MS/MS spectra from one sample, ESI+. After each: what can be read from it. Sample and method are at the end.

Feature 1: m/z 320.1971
83.0494	0.055 <C5H7O+>
122.0602	0.095 <C7H8NO+ loss of C10H18N2O2>
131.0861	0.060 <C10H11+ loss of C7H15N3O3>
151.0759	0.064 <C9H11O2+ loss of C8H15N3O>
155.0714	0.060 <C8H11O3+ loss of C9H15N3>
161.0959	0.070 <C11H13O+ loss of C6H13N3O2>
179.0704	0.056 <C10H11O3+ loss of C7H15N3>
197.0808	0.069
203.1055	0.055
204.1387	0.129 <C13H18NO+ loss of C4H8N2O2>
207.1023	0.085 <C12H15O3+ loss of C5H11N3>
221.1177	0.083 <C13H17O3+ loss of C4H9N3>
230.1167	0.258
232.1342	0.109 <C14H18NO2+ loss of C3H8N2O>
239.0910	0.073
249.1118	0.092
257.1034	0.105
267.1244	0.091
275.1394	1.000 <C15H19N2O3+ loss of C2H7N>
285.0964	0.114
302.1025	0.080
302.1408	0.064
Interpretation: Best ion formula, uncertain: C17H26N3O3+. This ion alone may not settle the call. It comes off at 251 s.

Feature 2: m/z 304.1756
111.1170	0.933 <C8H15+ loss of C6H11NO6>
149.0961	0.314 <C10H13O+ loss of C4H13NO5>
163.0758	0.409 <C10H11O2+ loss of C4H15NO4>
179.1074	0.245 <C11H15O2+ loss of C3H11NO4>
181.0863	0.494
191.0701	0.370 <C11H11O3+ loss of C3H15NO3>
195.1012	0.268 <C11H15O3+ loss of C3H11NO3>
205.0854	0.302 <C12H13O3+ loss of C2H13NO3>
205.1227	0.263 <C13H17O2+ loss of CH9NO4>
209.0813	0.446 <C11H13O4+ loss of C3H13NO2>
219.0652	0.267
223.0966	0.509 <C12H15O4+ loss of C2H11NO2>
223.1330	0.390 <C13H19O3+ loss of CH7NO3>
227.0913	0.413 <C11H15O5+ loss of C3H11NO>
233.1178	0.259 <C14H17O3+ loss of H9NO3>
241.1077	0.648 <C12H17O5+ loss of C2H9NO>
251.0920	0.437
251.1275	0.385 <C14H19O4+ loss of 2 H2O + NH3>
255.0859	0.242
269.1017	1.000
269.1378	0.518 <C14H21O5+ loss of H2O + NH3>
287.1119	0.611
Interpretation: Best ion formula, uncertain: C14H26NO6+. The call may need more than this one scan. It comes off at 252 s.

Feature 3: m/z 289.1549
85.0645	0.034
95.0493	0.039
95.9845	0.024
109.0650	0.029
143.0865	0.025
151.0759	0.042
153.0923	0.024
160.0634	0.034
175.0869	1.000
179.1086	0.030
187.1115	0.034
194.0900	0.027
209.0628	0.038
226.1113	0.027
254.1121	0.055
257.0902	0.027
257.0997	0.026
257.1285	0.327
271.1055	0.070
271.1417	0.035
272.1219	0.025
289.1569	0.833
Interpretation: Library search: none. Tentative formulas, best first: C16H21N2O3+ (score 0.90, explains 55%). Top candidate: [M+H]+ of C16H20N2O3. If C16H21N2O3+: assigned ions: 257.1285 C15H17N2O2+, 175.0869 C10H11N2O+, 151.0759 C9H11O2+. Neutral losses: CH4O to 257.1285. It comes off at 255 s.

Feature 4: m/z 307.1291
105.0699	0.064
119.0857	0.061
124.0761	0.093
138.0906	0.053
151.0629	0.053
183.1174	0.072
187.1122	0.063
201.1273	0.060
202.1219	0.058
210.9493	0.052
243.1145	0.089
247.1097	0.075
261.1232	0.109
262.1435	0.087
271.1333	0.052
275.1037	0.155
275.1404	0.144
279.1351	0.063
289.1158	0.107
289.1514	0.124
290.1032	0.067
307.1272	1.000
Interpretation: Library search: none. No confident formula. Neutral losses: NH3 to 290.1032, CO to 279.1351, CH4O to 275.1037, CH2O2 to 261.1232. Small ions: 124.0761 C7H10NO+, 119.0857 C9H11+, 105.0699 C8H9+. It comes off at 257 s.

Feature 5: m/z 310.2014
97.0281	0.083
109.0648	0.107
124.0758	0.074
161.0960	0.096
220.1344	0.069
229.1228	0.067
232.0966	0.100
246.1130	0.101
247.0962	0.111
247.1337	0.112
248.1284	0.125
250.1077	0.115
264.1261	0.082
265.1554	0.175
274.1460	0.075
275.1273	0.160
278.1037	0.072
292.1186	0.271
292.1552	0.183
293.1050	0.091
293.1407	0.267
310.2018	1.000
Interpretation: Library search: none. No confident formula. Small ions: 161.0960 C11H13O+, 124.0758 C7H10NO+, 109.0648 C7H9O+, 97.0281 C5H5O2+. It comes off at 265 s.

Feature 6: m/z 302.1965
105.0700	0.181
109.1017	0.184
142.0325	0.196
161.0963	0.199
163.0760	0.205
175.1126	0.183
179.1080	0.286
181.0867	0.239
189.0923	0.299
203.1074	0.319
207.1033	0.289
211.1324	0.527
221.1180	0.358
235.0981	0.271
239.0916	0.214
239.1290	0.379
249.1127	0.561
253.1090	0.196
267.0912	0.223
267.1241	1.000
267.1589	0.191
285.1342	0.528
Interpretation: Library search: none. No confident formula. Neutral losses: H2O + NH3 to 267.1589, C3H9NO2 to 211.1324. Small ions: 109.1017 C8H13+. It comes off at 267 s.

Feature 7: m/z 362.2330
82.0653	0.147 <C5H8N+>
93.0702	0.018 <C7H9+>
95.0494	0.021 <C6H7O+>
109.0762	0.027
154.0861	0.038 <C8H12NO2+>
168.1022	0.023 <C9H14NO2+ loss of C12H18O2>
231.1015	0.018 <C14H15O3+ loss of C7H17NO>
235.0971	0.020 <C13H15O4+ loss of C8H17N>
248.1649	0.018 <C15H22NO2+ loss of C6H10O2>
253.1070	0.022
263.1288	0.018 <C15H19O4+ loss of C6H13N>
277.1063	0.018
281.1021	0.020
295.1194	0.018
299.1127	0.028
309.0971	0.021
309.1334	0.027
327.1060	0.024
327.1452	0.027
344.1497	0.019
344.2232	0.023 <C21H30NO3+ loss of H2O>
362.2337	1.000 <C21H32NO4+ precursor>
Interpretation: Ion C21H32NO4+, likely [M+H]+ of C21H31NO4; structure open. It comes off at 270 s.

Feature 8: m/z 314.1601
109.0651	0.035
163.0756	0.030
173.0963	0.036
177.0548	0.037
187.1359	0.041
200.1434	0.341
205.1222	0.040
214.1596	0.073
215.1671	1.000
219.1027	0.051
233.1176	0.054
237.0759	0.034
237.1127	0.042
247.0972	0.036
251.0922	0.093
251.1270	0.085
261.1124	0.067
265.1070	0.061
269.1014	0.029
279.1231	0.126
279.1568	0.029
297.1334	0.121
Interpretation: Best ion formula, uncertain: C15H24NO6+. It comes off at 349 s.

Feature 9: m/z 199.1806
75.0441	0.023
79.0543	0.022
81.0700	0.036 <C6H9+ loss of C5H14N2O>
83.0857	0.080 <C6H11+ loss of C5H12N2O>
91.0542	0.019
93.0699	0.070 <C7H9+ loss of C4H14N2O>
95.0857	0.042 <C7H11+ loss of C4H12N2O>
97.0649	0.032 <C6H9O+ loss of C5H14N2>
100.0758	0.611 <C5H10NO+ loss of C6H13N>
107.0857	0.376 <C8H11+ loss of C3H12N2O>
111.1171	0.021
112.1002	0.017
117.1023	0.041 <C5H13N2O+ loss of C6H10>
121.1013	0.564 <C9H13+ loss of C2H10N2O>
139.0757	0.032
139.1118	0.226 <C9H15O+ loss of C2H8N2>
141.1386	0.091 <C8H17N2+ loss of C3H6O>
149.0961	0.130
167.1067	0.025
170.1780	0.176
181.1231	0.070
199.1806	1.000 <C11H23N2O+ precursor>
Interpretation: Ion C11H23N2O+, likely [M+H]+ of C11H22N2O; structure open. It comes off at 449 s.

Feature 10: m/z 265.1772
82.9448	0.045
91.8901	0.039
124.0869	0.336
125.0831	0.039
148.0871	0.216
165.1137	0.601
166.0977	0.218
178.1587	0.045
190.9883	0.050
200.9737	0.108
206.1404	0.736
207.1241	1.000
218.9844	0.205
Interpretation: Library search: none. Tentative formulas, best first: C12H21N6O+ (score 0.46, explains 69%). Small ions: 166.0977 C8H12N3O+, 165.1137 C8H13N4+, 148.0871 C8H10N3+, 124.0869 C6H10N3+. It comes off at 781 s.

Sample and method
Source given for the study: Ocean Environmental Samples
Instrument: Q Exactive
Method: Q Exactive
Data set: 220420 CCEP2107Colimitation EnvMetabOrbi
